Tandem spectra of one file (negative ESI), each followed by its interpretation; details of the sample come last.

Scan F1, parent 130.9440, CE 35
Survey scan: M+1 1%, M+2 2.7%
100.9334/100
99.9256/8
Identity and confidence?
Likely inorganic or metal-containing ion. Confidence 0.80. Elutes at 682 s.

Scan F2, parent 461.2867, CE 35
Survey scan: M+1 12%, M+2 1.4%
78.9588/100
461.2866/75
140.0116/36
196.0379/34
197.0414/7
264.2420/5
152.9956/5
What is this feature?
A weak lead: LPE O-18:3, C23H44NO6P, [M-H]-. The selected precursor is its M+1 isotope peak. Confidence 0.56. Elutes at 674 s.

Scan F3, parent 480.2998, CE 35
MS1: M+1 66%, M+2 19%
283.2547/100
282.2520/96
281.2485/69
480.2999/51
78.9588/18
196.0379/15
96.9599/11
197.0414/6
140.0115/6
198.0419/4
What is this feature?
A weak lead: LPE 18:1, C23H46NO7P, [M-H]-. The selected precursor is its M+2 isotope peak. Confidence 0.54. Elutes at 683 s.

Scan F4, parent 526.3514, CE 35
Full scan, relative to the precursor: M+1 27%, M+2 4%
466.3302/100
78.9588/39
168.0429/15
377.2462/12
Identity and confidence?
A weak lead: LPC O-16:0, C24H52NO6P, [M+HCOO]-. Confidence 0.56. Elutes at 694 s.

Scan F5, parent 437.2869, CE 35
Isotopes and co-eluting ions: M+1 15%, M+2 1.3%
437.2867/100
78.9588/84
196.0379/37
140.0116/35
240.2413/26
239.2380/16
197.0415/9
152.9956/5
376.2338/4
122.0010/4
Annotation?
The ion is C21H43NO6P-. Likely class: Glycerophospholipids. The selected precursor is its M+1 isotope peak. Confidence 0.98. Elutes at 686 s.

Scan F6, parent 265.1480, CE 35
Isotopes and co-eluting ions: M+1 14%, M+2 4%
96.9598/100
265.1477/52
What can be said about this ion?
Likely Dodecyl sulfate, CCCCCCCCCCCCOS(=O)(=O)O or a close isomer (C12H26O4S, [M-H]-). Likely class: Organic sulfuric acids and derivatives. Confidence 0.71. Elutes at 673 s.
Structure candidates for C12H26O4S [M-H]-, most likely first: Dodecyl sulfate, CCCCCCCCCCCCOS(=O)(=O)O, p=0.71; not listed, p=0.29

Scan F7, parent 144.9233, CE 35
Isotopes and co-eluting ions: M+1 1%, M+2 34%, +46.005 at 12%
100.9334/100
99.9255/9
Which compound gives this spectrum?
Likely inorganic or metal-containing ion. Confidence 0.80. Elutes at 695 s.

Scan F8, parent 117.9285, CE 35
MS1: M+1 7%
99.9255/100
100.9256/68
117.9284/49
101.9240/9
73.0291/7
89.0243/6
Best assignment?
Likely inorganic or metal-containing ion. Confidence 0.80. Elutes at 684 s.

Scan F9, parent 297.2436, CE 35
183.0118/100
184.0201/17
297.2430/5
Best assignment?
Ion C18H33O3-, likely [M-H]- of C18H34O3; structure open. The spectrum may be mixed. Elutes at 685 s.

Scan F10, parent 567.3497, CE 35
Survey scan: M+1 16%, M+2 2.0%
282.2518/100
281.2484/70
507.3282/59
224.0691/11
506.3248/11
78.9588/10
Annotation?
The ion is C27H53NO9P-. The selected precursor is its M+1 isotope peak. Elutes at 676 s.

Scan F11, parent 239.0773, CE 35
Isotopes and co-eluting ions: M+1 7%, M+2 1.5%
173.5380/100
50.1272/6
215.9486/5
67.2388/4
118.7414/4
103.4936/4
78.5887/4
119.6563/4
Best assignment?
The ion is C8H15O8-. This scan alone may not settle the call. Much of the strong signal is not assigned to this ion. Elutes at 690 s.

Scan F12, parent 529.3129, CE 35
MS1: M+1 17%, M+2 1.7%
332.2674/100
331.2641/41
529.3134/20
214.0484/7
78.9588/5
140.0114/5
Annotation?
Best ion formula, uncertain: C27H47NO7P-. The selected precursor is its M+1 isotope peak. Elutes at 676 s.

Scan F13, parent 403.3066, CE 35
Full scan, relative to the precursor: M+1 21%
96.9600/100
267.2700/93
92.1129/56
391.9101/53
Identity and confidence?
The ion is C22H43O6-. Elutes at 679 s.

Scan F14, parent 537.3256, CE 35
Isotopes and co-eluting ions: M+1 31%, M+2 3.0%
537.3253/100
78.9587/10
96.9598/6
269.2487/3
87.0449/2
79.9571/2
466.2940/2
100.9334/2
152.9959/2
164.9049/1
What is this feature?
The ion is C30H49O6S-. This scan alone may not settle the call. Elutes at 689 s.

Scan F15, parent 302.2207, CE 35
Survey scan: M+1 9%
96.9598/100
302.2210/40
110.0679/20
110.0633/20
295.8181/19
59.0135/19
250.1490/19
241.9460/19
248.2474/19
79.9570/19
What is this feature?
The ion is C20H29O2-. The selected precursor is its M+1 isotope peak. Elutes at 692 s.

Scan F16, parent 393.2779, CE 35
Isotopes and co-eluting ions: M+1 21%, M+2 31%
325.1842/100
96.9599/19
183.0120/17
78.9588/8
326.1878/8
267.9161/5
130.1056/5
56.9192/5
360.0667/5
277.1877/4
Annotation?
Best ion formula, uncertain: C20H42O5P-. Another ion of the same compound would help confirm this. Much of the strong signal is not assigned to this ion. Elutes at 683 s.

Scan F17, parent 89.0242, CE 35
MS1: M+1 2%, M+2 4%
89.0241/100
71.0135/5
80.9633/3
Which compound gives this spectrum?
Ion C3H5O3-, likely [M-H]- of C3H6O3; structure open. This scan alone may not settle the call. Confidence 0.92. Elutes at 674 s.
Structure candidates for C3H6O3 [M-H]-, most likely first: Lactic acid, CC(O)C(=O)O, p=0.30; Glyceraldehyde, O=CC(O)CO, p=0.21; not listed, p=0.49

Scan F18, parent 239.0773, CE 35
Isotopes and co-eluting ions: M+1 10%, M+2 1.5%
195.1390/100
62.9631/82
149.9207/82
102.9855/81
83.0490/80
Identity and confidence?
Best ion formula, uncertain: C8H15O8-. Much of the strong signal is not assigned to this ion. Elutes at 685 s.

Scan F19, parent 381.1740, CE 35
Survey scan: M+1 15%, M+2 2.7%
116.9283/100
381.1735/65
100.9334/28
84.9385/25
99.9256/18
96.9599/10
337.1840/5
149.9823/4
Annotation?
Likely chromium adduct ion: CrC18H33O5-. Confidence 0.50. Elutes at 675 s.

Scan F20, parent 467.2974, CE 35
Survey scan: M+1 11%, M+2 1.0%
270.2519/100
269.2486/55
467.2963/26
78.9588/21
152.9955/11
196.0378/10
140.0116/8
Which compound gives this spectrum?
The ion is C22H45NO7P-. The selected precursor is its M+1 isotope peak. Elutes at 690 s.

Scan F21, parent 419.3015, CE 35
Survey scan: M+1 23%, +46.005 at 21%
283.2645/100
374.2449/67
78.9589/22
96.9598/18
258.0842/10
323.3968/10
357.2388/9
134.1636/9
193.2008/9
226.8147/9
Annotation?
Best ion formula, uncertain: C22H43O7-. This scan alone may not settle the call. Elutes at 696 s.

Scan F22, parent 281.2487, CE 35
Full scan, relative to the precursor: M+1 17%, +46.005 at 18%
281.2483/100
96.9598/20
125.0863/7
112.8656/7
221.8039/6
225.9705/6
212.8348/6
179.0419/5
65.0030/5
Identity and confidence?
Best ion formula, uncertain: C18H33O2-. May be an in-source fragment. Elutes at 674 s.

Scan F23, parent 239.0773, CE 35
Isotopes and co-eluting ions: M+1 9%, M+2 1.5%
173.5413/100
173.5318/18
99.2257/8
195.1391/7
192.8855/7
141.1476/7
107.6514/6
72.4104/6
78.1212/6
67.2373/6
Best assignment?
Best ion formula, uncertain: C8H15O8-. Much of the strong signal is not assigned to this ion. Elutes at 675 s.

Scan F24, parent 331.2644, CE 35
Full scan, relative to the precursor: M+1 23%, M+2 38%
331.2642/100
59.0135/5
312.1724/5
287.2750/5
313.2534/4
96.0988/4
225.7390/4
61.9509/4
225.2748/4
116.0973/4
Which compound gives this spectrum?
A weak lead: FA 22:4, C22H36O2, [M-H]-. Elutes at 681 s.

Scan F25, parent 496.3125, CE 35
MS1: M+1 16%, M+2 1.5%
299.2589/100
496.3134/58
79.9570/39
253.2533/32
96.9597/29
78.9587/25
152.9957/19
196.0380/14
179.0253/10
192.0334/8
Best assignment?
Best ion formula, uncertain: C24H48O8P-. The selected precursor is its M+1 isotope peak. Confidence 0.79. Elutes at 673 s.

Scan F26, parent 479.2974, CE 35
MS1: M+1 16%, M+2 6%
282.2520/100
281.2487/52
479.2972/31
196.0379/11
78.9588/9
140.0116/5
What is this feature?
The ion is C23H45NO7P-. The selected precursor is its M+1 isotope peak. Elutes at 677 s.

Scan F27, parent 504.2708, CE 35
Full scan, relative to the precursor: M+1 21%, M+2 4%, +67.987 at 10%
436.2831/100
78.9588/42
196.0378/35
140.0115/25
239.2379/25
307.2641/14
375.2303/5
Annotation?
Likely the lipid LPE O-16:1 (C21H44NO6P, [M-H+HCOONa]-). Another ion of the same compound would help confirm this. Confidence 0.87. Elutes at 688 s.

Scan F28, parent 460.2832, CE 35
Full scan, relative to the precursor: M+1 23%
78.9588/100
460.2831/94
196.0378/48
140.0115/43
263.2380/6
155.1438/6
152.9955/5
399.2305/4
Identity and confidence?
A weak lead: LPE O-18:3, C23H44NO6P, [M-H]-. Confidence 0.61. Elutes at 672 s.

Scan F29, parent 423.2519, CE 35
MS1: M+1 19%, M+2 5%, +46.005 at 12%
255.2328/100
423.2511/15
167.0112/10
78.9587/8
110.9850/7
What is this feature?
[M-H]- of C20H41O7P; a weak lead is CCCCCCCCCCCCCCCC(=O)OCC(O)COP(=O)(O)OC or something close to it. Likely class: Glycerophospholipids. Confidence 0.56. Elutes at 674 s.
Structure candidates for C20H41O7P [M-H]-, most likely first: CCCCCCCCCCCCCCCC(=O)OCC(O)COP(=O)(O)OC, p=0.56; CCCCCCCCCCCCCCCC(=O)OC(CO)COP(=O)(O)OC (in silico), p=0.04; (2-methoxy-3-phosphonooxypropyl) hexadecanoate, CCCCCCCCCCCCCCCC(=O)OCC(COP(=O)(O)O)OC, p=0.04; not listed, p=0.36

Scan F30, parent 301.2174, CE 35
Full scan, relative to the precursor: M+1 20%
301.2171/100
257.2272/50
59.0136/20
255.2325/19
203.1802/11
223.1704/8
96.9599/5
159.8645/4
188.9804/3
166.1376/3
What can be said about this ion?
Likely the lipid FA 20:5 (C20H30O2, [M-H]-). Confidence 0.88. Elutes at 689 s.

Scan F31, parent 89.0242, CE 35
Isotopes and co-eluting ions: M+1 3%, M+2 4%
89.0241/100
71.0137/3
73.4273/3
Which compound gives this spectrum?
Ion C3H5O3-, likely [M-H]- of C3H6O3; structure open. This scan alone may not settle the call. Confidence 0.91. Elutes at 690 s.
Structure candidates for C3H6O3 [M-H]-, most likely first: Dihydroxyacetone, O=C(CO)CO, p=0.13; Lactic acid, CC(O)C(=O)O, p=0.07; not listed, p=0.80

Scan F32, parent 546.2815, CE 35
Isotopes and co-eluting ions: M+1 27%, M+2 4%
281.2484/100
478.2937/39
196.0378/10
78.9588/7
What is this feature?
A weak lead: LPE 18:1, C23H46NO7P, [M-H+HCOONa]-. Another ion of the same compound would help confirm this. Confidence 0.52. Elutes at 679 s.

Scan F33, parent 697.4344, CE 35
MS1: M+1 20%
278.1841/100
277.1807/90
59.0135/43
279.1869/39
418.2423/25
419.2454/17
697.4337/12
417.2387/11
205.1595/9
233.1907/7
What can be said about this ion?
Best ion formula, uncertain: C40H59N2O8-. The selected precursor is its M+2 isotope peak. Confidence 0.73. Elutes at 678 s.

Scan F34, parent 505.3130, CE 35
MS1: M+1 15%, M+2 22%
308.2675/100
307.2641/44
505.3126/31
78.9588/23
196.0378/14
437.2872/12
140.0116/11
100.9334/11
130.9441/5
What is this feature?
The ion is C25H47NO7P-. The selected precursor is its M+1 isotope peak. Elutes at 696 s.

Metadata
Source: Homo sapiens
Acquired on: Thermo Fusion Tribrid Orbitrap
Sample: clinical group: ulcerative colitis; treatment: before FMT-AID; material: colon biopsy; factor: Pre-FMT; sample source: Biopsy; chromatography: Reversed phase; ACQUITY UPLC CSH C18 (100 x 1 mm, 1.7 um)
Dataset: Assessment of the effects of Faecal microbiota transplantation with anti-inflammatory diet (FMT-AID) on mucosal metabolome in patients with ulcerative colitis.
